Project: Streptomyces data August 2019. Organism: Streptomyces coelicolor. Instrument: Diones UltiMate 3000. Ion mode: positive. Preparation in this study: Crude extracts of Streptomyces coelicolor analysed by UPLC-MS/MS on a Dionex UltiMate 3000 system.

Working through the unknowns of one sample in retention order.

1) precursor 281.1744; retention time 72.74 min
51.8935	2
57.0707	100	C4H9+
95.0863	3
125.9023	3
137.0957	25	C9H13O+
149.0950	5	C10H13O+
179.1059	51	C11H15O2+
186.8121	3
Interpretation: Ion C16H25O4+, likely [M+H]+ of C16H24O4; structure open.
Chance of each structure for C16H24O4 [M+H]+: CCC(C)C(=O)OC12CC3CC(C)(CC(C1)C(=O)O3)C2, p=10%; something else, p=90%

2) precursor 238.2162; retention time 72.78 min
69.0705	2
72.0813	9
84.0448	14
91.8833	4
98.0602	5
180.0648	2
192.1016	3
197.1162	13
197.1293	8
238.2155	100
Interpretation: Fragments with one fitting formula: 98.0602 C5H8NO+, 84.0448 C4H6NO+, 72.0813 C4H10N+, 69.0705 C5H9+. Commonly read as 84.0448 (glutamate or glutamine fragment), though other structures fit. No formula scored well. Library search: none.

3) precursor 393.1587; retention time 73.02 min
146.0594	15	C9H8NO+
174.0544	100	C10H8NO2+
220.1115	7	C16H14N+
254.0957	5	C19H12N+
256.1108	8	C19H14N+
257.1183	5
276.1008	85	C18H14NO2+
347.1528	9	C25H19N2+
349.1688	7	C25H21N2+
393.1577	18	C26H21N2O2+ (precursor)
Interpretation: Ion C26H21N2O2+, likely [M+H]+ of C26H20N2O2; structure open. Likely class: Indoles and derivatives.

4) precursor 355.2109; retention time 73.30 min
57.0707	8	C4H9+
85.0290	9	C4H5O2+
113.0232	18	C5H5O3+
141.0906	5	C8H13O2+
159.0647	7	C7H11O4+
197.1531	14	C12H21O2+
207.1009	100	C12H15O3+
235.0956	42
253.1072	8	C13H17O5+
281.1373	9	C15H21O5+
Interpretation: Tentative composition C19H31O6+.

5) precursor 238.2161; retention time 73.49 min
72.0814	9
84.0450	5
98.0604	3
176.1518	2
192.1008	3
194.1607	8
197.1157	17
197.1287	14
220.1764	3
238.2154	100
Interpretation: Tentative composition C15H28NO+. This ion alone may not settle the call.

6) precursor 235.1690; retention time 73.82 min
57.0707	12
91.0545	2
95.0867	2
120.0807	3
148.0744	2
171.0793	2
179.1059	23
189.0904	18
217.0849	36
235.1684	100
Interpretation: Tentative composition C15H23O2+.

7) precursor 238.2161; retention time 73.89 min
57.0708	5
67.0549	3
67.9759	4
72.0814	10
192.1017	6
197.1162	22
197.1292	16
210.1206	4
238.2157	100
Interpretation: Tentative composition C15H28NO+.

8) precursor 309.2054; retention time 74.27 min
57.0707	14	C4H9+
85.0288	100	C4H5O2+
87.0444	12	C4H7O2+
115.0389	96	C5H7O3+
161.0959	10	C11H13O+
175.1111	30	C12H15O+
193.1219	18	C12H17O2+
203.1061	12
221.1163	79	C13H17O3+
253.1427	13	C14H21O4+
Interpretation: Ion C18H29O4+, likely [M+H]+ of C18H28O4; structure open.

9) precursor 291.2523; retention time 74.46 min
57.0707	27	C4H9+
71.0862	37	C5H11+
85.1015	32	C6H13+
89.0601	100
107.0704	5	C4H11O3+
133.0855	12
151.0962	15	C6H15O4+
235.0815	10
249.1825	5
250.2156	15
Interpretation: [M+H]+ of C16H34O4; a weak lead is 2-[2-(2-decoxyethoxy)ethoxy]ethanol, CCCCCCCCCCOCCOCCOCCO or something close to it. Likely class: Organooxygen compounds.
Chance of each structure for C16H34O4 [M+H]+: 2-[2-(2-decoxyethoxy)ethoxy]ethanol, CCCCCCCCCCOCCOCCOCCO, p=52%; 2-[2-(2-decan-2-yloxyethoxy)ethoxy]ethanol, CCCCCCCCC(C)OCCOCCOCCO, p=4%; something else, p=44%

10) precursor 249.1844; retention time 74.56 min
57.0708	16	C4H9+
110.0604	8
120.0808	7
137.0594	8	C8H9O2+
175.1316	5
176.1152	5
192.1373	29
193.1222	100	C12H17O2+
193.1415	87
249.1837	83	C16H25O2+ (precursor)
Interpretation: [M+H]+ of C16H24O2; a weak lead is 3',5'-Bis(tert-butyl)-4'-hydroxyacetophenone, CC(=O)c1cc(C(C)(C)C)c(O)c(C(C)(C)C)c1 or something close to it.
Chance of each structure for C16H24O2 [M+H]+: 3',5'-Bis(tert-butyl)-4'-hydroxyacetophenone, CC(=O)c1cc(C(C)(C)C)c(O)c(C(C)(C)C)c1, p=47%; something else, p=53%

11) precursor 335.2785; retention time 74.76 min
57.0707	24	C4H9+
71.0862	28	C5H11+
83.0860	3
85.1016	24	C6H13+
89.0601	100
99.1172	4
107.0703	7	C4H11O3+
133.0856	21
151.0963	3
195.1220	5	C8H19O5+
Interpretation: [M+H]+ of C18H38O5; a weak lead is 2-[2-[2-(2-decoxyethoxy)ethoxy]ethoxy]ethanol, CCCCCCCCCCOCCOCCOCCOCCO or something close to it. Likely class: Organooxygen compounds.
Chance of each structure for C18H38O5 [M+H]+: 2-[2-[2-(2-decoxyethoxy)ethoxy]ethoxy]ethanol, CCCCCCCCCCOCCOCCOCCOCCO, p=70%; something else, p=30%

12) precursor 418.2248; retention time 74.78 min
76.0221	10	C2H6NS+
118.0320	12	C4H8NOS+
121.1013	7	C9H13+
122.0269	100	C3H8NO2S+
135.1166	10	C10H15+
164.0370	36	C5H10NO3S+
191.1784	9	C14H23+
219.1738	8	C15H23O+
312.1971	9
358.2029	10	C18H32NO4S+
Interpretation: Tentative composition C20H36NO6S+.

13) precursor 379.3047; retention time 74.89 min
57.0707	33	C4H9+
71.0862	27	C5H11+
73.0654	6	C4H9O+
85.1015	35	C6H13+
89.0601	100	C4H9O2+
107.0702	4
133.0855	26	C6H13O3+
177.1114	4	C8H17O4+
195.1213	4
202.8272	3
Interpretation: [M+H]+ of C20H42O6; a weak lead is 2-[2-[2-[2-(2-decoxyethoxy)ethoxy]ethoxy]ethoxy]ethanol, CCCCCCCCCCOCCOCCOCCOCCOCCO or something close to it. Likely class: Organooxygen compounds.
Chance of each structure for C20H42O6 [M+H]+: 2-[2-[2-[2-(2-decoxyethoxy)ethoxy]ethoxy]ethoxy]ethanol, CCCCCCCCCCOCCOCCOCCOCCOCCO, p=62%; CCCCCCC(C)CCOCCOCCOCCOCCOCCO, p=3%; something else, p=35%

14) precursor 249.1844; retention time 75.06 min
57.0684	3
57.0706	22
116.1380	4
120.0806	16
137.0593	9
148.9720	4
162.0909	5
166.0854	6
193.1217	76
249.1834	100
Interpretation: Mass differences fit C4H8 to 193.1217. Ranked ion formulas (unconfirmed): C16H25O2+ 0.64. Assuming C16H25O2+: main product ions: 193.1217 C12H17O2+, 137.0593 C8H9O2+, 57.0706 C4H9+. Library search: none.

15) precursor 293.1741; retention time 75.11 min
57.0707	22	C4H9+
111.0442	9	C6H7O2+
153.0540	17	C8H9O3+
181.0488	59	C9H9O4+
191.1061	11	C12H15O2+
195.1005	8	C11H15O3+
209.1164	69	C12H17O3+
219.1006	12	C13H15O3+
237.1113	100	C13H17O4+
293.1733	15	C17H25O4+ (precursor)
Interpretation: Ion C17H25O4+, likely [M+H]+ of C17H24O4; structure open.
